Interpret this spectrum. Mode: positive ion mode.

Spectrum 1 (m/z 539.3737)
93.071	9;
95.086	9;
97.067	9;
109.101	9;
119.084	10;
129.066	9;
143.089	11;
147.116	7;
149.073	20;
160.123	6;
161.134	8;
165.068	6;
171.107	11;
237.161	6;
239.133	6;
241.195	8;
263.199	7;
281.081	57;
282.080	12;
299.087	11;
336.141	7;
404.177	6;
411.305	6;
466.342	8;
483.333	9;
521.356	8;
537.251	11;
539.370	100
Best ion formula, uncertain: C34H51O5+. This scan alone may not settle the call. Elutes at 543 s.

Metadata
Organism or sample type: Citrus sinensis
Instrument: maXis 4G
Preparation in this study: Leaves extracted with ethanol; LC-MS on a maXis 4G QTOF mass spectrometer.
This injection: material: leaf; extract: ethanol; method: maXis 4G LC-MS
Dataset: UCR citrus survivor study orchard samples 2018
